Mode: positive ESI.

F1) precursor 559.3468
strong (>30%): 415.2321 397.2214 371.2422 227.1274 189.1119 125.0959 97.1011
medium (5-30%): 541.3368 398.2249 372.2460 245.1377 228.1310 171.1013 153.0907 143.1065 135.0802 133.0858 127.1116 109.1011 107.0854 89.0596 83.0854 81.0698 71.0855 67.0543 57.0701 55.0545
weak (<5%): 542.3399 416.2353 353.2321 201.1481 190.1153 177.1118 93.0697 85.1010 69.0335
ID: Tentative composition C29H51O10+. It comes off at 7.0 min.

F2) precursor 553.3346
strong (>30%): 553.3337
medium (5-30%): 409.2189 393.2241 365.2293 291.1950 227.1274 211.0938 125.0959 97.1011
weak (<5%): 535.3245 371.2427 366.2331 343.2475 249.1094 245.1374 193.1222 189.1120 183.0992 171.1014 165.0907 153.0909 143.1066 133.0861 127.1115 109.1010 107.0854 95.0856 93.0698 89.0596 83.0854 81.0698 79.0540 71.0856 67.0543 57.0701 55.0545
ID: Tentative composition C28H50NaO9+. It comes off at 7.0 min.

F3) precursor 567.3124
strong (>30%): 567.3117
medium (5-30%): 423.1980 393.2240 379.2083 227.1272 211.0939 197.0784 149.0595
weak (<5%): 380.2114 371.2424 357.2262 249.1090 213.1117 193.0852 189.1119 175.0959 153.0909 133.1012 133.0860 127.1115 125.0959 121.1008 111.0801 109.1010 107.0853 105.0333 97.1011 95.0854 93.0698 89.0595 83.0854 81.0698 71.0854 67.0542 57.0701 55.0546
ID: Tentative composition C28H48NaO10+. It comes off at 6.8 min.

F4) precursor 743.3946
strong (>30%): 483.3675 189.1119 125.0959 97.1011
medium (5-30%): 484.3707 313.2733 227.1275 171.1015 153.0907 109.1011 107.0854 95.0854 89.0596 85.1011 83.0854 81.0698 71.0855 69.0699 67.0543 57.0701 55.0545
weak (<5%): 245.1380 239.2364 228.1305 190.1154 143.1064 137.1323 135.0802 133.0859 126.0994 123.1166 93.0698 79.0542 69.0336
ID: A weak lead: PI 25:1;O2, C34H63O15P, [M+H]+. Estimated probability 0.65. It comes off at 7.0 min.

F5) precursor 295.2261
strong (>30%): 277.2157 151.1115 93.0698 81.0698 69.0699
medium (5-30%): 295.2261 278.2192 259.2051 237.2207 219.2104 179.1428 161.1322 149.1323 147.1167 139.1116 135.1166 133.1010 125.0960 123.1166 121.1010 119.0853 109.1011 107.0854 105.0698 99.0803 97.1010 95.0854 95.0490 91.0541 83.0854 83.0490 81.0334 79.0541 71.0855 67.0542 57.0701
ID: Likely formula C18H30O3 ([M+H]+, ion C18H31O3+). Class: Fatty Acyls. Estimated probability 0.98. It comes off at 6.8 min.

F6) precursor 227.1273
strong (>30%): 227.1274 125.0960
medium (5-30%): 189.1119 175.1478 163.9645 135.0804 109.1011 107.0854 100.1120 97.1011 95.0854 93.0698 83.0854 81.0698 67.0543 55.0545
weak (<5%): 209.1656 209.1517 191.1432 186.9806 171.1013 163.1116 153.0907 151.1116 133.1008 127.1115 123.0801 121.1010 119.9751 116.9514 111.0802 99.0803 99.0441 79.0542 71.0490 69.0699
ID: Composition C12H19O4+; not identified further. A better scan would help confirm this. Estimated probability 0.92. It comes off at 7.0 min.

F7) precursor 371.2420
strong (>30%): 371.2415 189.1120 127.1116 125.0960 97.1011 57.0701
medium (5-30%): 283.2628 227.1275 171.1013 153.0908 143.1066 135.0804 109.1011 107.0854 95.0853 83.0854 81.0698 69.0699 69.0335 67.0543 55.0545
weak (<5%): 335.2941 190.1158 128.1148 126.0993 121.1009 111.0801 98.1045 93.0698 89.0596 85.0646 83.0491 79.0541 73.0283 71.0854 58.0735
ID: Tentative composition C20H35O6+. Estimated probability 0.88. It comes off at 7.0 min.

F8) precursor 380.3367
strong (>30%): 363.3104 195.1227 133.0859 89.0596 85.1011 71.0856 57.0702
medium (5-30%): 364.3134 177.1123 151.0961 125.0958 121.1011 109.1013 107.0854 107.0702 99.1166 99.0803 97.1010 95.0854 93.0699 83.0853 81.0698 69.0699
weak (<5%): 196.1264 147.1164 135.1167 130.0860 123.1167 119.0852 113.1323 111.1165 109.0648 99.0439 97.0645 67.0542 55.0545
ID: [M+NH4]+ of C20H42O5; probably 3,6,9,12-Tetraoxatetracosan-1-ol, CCCCCCCCCCCCOCCOCCOCCOCCO or a near isomer. Class: Organooxygen compounds. Estimated probability 0.77. It comes off at 7.0 min.
Chance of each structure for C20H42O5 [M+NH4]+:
0.77 3,6,9,12-Tetraoxatetracosan-1-ol, CCCCCCCCCCCCOCCOCCOCCOCCO
0.05 2-[2-[2-[2-(5-methylundecoxy)ethoxy]ethoxy]ethoxy]ethanol, CCCCCCC(C)CCCCOCCOCCOCCOCCO
0.18 not listed

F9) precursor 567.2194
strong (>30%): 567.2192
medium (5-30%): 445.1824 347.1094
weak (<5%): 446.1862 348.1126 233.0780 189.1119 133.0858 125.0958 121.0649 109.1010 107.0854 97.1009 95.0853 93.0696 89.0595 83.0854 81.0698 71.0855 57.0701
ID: Likely formula C29H36O10 ([M+Na]+, ion C29H36NaO10+). Estimated probability 0.80. It comes off at 7.0 min.
Chance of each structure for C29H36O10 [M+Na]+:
0.47 10-Deacetylbaccatin III, CC(=O)OC12COC1CC(O)C1(C)C(=O)C(O)C3=C(C)C(O)CC(O)(C(OC(=O)c4ccccc4)C21)C3(C)C
0.07 C=C(C)C12OC3(C)OC1C1C(O)C(C)(O)C(O)C4(O)C(O)C(C)=CC4C1(O3)C(C)C2OC(=O)c1ccccc1
0.46 not listed

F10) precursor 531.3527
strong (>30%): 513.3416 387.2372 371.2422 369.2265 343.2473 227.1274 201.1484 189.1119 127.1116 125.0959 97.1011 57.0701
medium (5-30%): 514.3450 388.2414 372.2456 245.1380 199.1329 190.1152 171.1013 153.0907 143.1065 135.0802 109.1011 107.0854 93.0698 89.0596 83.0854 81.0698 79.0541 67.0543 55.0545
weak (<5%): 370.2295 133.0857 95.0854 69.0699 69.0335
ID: Tentative composition C28H51O9+. It comes off at 7.0 min.

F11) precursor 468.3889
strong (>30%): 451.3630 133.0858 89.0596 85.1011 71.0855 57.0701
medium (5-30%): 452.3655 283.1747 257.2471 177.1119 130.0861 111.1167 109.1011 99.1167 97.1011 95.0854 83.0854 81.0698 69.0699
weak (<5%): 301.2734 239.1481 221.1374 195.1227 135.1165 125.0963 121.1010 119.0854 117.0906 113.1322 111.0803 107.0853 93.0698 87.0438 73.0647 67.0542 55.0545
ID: Tentatively Hexaethylene glycol monododecyl ether, CCCCCCCCCCCCOCCOCCOCCOCCOCCOCCO or a related isomer (C24H50O7, [M+NH4]+). Class: Organooxygen compounds. Estimated probability 0.56. It comes off at 7.0 min.
Chance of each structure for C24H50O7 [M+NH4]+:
0.56 Hexaethylene glycol monododecyl ether, CCCCCCCCCCCCOCCOCCOCCOCCOCCOCCO
0.44 not listed

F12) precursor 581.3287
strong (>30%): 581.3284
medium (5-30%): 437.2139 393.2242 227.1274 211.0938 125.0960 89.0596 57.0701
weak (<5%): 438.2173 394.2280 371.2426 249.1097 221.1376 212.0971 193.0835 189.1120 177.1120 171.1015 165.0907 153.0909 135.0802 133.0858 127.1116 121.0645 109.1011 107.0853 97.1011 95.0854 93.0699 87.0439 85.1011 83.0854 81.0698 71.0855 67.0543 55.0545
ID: Tentative composition C29H50NaO10+. It comes off at 7.0 min.

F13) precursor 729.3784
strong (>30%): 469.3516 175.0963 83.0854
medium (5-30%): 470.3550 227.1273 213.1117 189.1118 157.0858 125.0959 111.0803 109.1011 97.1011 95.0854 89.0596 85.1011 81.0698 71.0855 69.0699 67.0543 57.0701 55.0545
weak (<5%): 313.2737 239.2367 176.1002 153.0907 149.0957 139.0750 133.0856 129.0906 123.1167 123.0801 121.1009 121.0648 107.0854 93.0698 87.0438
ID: Tentative composition C31H53N8O12+. The call may need more than this one scan. Estimated probability 0.51. It comes off at 6.8 min.

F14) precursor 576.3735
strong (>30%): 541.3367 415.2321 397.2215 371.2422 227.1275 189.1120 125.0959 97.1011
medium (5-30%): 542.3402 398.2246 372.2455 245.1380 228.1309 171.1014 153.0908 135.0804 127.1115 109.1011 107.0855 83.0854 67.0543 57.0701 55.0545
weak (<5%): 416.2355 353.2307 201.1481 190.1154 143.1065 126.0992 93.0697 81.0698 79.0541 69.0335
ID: Tentative composition C29H54NO10+. It comes off at 7.0 min.

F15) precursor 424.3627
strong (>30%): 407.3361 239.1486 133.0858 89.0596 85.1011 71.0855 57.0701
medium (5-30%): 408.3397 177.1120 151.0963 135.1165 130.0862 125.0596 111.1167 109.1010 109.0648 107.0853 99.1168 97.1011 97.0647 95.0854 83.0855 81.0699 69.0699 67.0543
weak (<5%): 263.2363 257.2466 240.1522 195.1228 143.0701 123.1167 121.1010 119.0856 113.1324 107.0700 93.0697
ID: Tentatively Laureth-5, CCCCCCCCCCCCOCCOCCOCCOCCOCCO or a related isomer (C22H46O6, [M+NH4]+). Class: Organooxygen compounds. Estimated probability 0.67. It comes off at 7.0 min.
Chance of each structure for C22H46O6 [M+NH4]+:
0.67 Laureth-5, CCCCCCCCCCCCOCCOCCOCCOCCOCCO
0.07 CCCCCC(C)CCCCCOCCOCCOCCOCCOCCO
0.06 CCCCCCCCC(C)CCOCCOCCOCCOCCOCCO
0.03 CCCCCCC(C)CCCCOCCOCCOCCOCCOCCO
0.17 not listed

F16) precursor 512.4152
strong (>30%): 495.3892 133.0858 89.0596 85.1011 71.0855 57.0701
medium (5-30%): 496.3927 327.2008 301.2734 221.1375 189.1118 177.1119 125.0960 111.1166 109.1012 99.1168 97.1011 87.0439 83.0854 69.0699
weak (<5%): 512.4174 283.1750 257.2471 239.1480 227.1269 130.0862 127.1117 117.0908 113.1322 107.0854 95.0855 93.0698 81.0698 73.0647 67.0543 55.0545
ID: Tentatively Dodecylheptaglycol, CCCCCCCCCCCCOCCOCCOCCOCCOCCOCCOCCO or a related isomer (C26H54O8, [M+NH4]+). Class: Organooxygen compounds. Estimated probability 0.53. It comes off at 6.9 min.
Chance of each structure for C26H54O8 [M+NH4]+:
0.53 Dodecylheptaglycol, CCCCCCCCCCCCOCCOCCOCCOCCOCCOCCOCCO
0.47 not listed

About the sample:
Mass spectrometer: Q Exactive
Run type: blank
Method: C18 positive ESI Q Exactive Plus
Project: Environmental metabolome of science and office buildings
